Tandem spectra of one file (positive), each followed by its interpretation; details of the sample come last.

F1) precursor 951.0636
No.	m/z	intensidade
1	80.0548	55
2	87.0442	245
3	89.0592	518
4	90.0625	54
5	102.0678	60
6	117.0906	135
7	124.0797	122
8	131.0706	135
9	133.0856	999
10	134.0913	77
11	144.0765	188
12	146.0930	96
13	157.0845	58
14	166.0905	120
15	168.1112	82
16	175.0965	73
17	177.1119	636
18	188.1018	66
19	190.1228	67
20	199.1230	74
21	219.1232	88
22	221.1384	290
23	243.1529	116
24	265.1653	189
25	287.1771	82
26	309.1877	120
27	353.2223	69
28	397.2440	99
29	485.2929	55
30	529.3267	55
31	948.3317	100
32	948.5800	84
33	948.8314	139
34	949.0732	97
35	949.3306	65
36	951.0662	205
Low-mass fragments fit 117.0906 C6H13O2+, 89.0592 C4H9O2+, 87.0442 C4H7O2+. Often a marker: 89.0592 (polyethylene glycol unit); isomers are possible. No formula scored well. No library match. Observed at 4.5 min.

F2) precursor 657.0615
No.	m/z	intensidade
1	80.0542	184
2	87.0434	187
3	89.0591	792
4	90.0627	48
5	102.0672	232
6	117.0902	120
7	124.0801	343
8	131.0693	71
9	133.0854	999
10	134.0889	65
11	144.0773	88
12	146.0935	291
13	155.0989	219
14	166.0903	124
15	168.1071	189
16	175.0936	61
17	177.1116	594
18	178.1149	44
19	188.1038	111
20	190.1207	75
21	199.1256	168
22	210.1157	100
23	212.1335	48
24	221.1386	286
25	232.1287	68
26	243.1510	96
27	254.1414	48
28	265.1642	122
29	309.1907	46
Low-mass fragments fit 89.0591 C4H9O2+, 87.0434 C4H7O2+. Often a marker: 89.0591 (polyethylene glycol unit); isomers are possible. No formula scored well. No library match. Observed at 4.6 min.

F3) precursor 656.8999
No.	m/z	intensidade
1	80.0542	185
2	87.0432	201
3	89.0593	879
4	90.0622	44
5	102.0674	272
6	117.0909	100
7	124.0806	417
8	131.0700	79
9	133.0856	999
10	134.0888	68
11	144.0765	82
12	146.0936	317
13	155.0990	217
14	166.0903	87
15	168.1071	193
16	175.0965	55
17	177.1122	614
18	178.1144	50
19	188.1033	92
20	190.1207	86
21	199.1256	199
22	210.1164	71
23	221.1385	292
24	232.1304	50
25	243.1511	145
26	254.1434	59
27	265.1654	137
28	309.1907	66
Low-mass fragments fit 131.0700 C6H11O3+, 117.0909 C6H13O2+, 89.0593 C4H9O2+, 87.0432 C4H7O2+. Often a marker: 89.0593 (polyethylene glycol unit); isomers are possible. No formula scored well. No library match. Observed at 4.6 min.

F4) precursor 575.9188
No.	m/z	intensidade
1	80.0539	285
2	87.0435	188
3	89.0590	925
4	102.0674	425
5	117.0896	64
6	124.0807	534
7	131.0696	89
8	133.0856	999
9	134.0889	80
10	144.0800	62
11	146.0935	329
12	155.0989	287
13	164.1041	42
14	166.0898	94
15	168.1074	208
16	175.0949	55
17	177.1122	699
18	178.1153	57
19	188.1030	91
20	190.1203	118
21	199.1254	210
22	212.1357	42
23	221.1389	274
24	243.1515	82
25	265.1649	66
Low-mass fragments fit 144.0800 C10H10N+, 89.0590 C4H9O2+, 87.0435 C4H7O2+. Often a marker: 89.0590 (polyethylene glycol unit); isomers are possible. No formula scored well. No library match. Observed at 4.6 min.

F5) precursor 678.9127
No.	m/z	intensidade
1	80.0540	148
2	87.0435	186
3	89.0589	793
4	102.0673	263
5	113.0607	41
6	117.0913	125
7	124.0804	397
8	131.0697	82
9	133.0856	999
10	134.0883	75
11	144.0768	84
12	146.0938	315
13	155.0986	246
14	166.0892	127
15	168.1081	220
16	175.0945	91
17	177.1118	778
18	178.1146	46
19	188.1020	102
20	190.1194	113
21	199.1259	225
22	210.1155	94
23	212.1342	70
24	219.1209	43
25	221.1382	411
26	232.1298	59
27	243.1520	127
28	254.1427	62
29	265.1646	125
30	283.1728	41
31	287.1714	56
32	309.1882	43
Low-mass fragments fit 131.0697 C6H11O3+, 117.0913 C6H13O2+, 89.0589 C4H9O2+, 87.0435 C4H7O2+. Often a marker: 89.0589 (polyethylene glycol unit); isomers are possible. No formula scored well. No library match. Observed at 4.6 min.

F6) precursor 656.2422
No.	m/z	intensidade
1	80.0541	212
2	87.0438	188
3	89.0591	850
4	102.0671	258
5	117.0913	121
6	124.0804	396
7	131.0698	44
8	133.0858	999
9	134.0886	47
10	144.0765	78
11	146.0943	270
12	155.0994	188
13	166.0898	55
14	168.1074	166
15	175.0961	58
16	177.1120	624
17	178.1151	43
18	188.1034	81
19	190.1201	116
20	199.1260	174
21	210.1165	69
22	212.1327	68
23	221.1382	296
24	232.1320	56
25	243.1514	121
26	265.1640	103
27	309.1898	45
Low-mass fragments fit 117.0913 C6H13O2+, 89.0591 C4H9O2+, 87.0438 C4H7O2+. Often a marker: 89.0591 (polyethylene glycol unit); isomers are possible. No formula scored well. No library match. Observed at 4.6 min.

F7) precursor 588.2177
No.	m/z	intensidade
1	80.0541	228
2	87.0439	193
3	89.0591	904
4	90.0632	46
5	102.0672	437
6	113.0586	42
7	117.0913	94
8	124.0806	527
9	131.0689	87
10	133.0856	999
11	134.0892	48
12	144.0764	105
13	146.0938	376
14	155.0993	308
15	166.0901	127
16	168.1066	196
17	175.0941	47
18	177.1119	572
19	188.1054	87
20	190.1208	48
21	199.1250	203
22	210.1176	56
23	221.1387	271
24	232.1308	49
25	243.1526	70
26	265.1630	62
Low-mass fragments fit 117.0913 C6H13O2+, 89.0591 C4H9O2+, 87.0439 C4H7O2+. Often a marker: 89.0591 (polyethylene glycol unit); isomers are possible. No formula scored well. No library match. Observed at 4.6 min.

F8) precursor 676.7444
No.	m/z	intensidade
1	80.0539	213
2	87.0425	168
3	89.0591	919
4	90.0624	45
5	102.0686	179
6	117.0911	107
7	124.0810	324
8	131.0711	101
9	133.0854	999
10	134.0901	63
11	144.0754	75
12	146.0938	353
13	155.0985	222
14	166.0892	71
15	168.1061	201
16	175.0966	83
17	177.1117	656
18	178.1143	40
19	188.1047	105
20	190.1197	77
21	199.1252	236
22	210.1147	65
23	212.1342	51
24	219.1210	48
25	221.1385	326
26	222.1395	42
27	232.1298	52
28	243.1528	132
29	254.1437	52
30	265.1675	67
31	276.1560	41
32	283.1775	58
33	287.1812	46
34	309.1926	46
Low-mass fragments fit 144.0754 C5H10N3O2+, 117.0911 C6H13O2+, 89.0591 C4H9O2+. Often a marker: 89.0591 (polyethylene glycol unit); isomers are possible. No formula scored well. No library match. Observed at 4.6 min.

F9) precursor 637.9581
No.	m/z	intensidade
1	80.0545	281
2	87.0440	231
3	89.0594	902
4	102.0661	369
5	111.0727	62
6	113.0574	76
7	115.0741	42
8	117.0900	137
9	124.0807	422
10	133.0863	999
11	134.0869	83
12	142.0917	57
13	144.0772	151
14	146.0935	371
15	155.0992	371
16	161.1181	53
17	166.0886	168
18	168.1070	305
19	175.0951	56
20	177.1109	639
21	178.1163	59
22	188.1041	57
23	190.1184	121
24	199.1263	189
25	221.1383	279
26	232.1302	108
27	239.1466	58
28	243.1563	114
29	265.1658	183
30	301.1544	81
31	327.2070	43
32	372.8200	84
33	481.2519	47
Low-mass fragments fit 89.0594 C4H9O2+, 87.0440 C4H7O2+. Often a marker: 89.0594 (polyethylene glycol unit); isomers are possible. No formula scored well. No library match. Observed at 4.7 min.

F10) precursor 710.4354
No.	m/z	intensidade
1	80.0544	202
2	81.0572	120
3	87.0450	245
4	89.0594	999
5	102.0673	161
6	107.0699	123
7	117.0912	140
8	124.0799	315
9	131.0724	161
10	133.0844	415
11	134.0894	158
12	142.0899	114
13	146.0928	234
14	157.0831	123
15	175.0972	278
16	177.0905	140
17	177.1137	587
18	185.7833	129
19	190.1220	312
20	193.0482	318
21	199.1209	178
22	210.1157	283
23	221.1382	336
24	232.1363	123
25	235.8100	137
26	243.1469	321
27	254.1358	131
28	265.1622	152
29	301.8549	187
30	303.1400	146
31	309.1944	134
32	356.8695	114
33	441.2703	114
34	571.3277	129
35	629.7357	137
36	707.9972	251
Low-mass fragments fit 117.0912 C6H13O2+, 107.0699 C4H11O3+, 89.0594 C4H9O2+. Often a marker: 89.0594 (polyethylene glycol unit); isomers are possible. No formula scored well. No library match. Observed at 4.7 min.

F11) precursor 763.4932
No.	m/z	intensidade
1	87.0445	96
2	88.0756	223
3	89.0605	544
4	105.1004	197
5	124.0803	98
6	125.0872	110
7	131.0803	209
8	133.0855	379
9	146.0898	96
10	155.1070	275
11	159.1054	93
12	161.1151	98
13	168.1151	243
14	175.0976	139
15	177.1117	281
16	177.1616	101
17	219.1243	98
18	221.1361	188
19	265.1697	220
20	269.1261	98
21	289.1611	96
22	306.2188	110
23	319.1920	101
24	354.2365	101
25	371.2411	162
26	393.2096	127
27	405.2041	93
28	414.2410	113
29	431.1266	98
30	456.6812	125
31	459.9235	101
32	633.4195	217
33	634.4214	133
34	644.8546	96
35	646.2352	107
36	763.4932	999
Low-mass fragments fit 131.0803 C5H11N2O2+, 88.0756 C4H10NO+, 87.0445 C4H7O2+. No formula scored well. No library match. Observed at 4.8 min.

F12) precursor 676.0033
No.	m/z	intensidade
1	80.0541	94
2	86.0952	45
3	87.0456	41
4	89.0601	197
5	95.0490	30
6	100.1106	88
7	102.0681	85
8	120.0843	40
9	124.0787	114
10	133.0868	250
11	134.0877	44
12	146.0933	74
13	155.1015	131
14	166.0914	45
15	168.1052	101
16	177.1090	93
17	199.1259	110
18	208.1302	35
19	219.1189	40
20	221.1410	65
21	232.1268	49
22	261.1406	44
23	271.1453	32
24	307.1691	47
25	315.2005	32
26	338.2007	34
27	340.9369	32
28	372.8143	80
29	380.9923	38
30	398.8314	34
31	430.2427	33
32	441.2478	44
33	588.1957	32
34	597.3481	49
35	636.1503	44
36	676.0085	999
Low-mass fragments fit 95.0490 C6H7O+, 89.0601 C4H9O2+. Often a marker: 89.0601 (polyethylene glycol unit); isomers are possible. No formula scored well. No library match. Observed at 4.8 min.

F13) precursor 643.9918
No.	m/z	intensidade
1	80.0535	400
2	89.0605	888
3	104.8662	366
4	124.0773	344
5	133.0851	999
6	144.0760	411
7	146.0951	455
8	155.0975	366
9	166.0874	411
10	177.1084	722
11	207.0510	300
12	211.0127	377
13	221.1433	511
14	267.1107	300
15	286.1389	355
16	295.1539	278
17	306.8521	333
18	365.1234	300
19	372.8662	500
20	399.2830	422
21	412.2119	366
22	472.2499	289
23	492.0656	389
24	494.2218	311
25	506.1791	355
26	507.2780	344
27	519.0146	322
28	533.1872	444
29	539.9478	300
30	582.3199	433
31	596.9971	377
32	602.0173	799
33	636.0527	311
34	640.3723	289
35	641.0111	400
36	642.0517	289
Low-mass fragments fit 146.0951 C10H12N+, 144.0760 C5H10N3O2+. No formula scored well. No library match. Observed at 4.9 min.

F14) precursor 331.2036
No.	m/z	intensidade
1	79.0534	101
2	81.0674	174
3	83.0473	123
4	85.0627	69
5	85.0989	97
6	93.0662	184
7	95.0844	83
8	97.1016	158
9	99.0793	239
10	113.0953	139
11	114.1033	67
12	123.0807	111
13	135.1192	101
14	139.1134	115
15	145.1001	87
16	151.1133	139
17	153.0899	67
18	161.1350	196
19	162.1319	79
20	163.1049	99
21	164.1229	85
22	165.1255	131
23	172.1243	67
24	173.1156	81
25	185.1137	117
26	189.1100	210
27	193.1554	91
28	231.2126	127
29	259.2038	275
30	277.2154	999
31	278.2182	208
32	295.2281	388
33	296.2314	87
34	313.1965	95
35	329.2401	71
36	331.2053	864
Low-mass fragments fit 145.1001 C11H13+, 123.0807 C8H11O+, 95.0844 C7H11+, 79.0534 C6H7+. No formula scored well. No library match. Observed at 5.6 min.

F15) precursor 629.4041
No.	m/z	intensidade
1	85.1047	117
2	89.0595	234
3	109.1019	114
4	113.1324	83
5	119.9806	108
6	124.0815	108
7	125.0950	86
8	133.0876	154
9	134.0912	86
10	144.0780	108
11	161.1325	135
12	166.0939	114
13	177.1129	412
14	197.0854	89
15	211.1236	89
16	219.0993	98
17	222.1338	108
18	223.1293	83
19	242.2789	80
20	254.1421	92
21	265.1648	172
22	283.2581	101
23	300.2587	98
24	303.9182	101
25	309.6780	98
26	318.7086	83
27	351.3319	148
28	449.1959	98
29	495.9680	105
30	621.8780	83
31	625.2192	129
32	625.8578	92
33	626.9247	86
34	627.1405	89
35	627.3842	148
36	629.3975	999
Low-mass fragments fit 161.1325 C12H17+, 113.1324 C8H17+, 89.0595 C4H9O2+. Often a marker: 89.0595 (polyethylene glycol unit); isomers are possible. No formula scored well. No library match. Observed at 6.8 min.

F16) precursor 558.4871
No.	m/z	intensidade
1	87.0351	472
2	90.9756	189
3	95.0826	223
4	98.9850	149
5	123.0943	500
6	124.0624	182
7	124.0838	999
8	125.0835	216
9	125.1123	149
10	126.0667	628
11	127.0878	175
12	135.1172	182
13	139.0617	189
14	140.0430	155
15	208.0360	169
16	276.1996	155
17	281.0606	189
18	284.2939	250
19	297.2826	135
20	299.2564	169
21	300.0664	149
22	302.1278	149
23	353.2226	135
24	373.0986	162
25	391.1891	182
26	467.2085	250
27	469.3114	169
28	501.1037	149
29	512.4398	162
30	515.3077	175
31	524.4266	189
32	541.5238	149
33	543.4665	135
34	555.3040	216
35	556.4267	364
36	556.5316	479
Best ion formula, uncertain: C34H65NNaO3+. This ion alone may not settle the call. Some main peaks are unassigned, so the spectrum may be mixed. Observed at 9.5 min.

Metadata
Species: Homo sapiens
MS platform: maXis
Study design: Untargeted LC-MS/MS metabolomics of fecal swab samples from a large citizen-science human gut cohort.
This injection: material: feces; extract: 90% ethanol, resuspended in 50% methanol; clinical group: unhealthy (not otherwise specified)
Title: AmericanGut3K dataset
Accession: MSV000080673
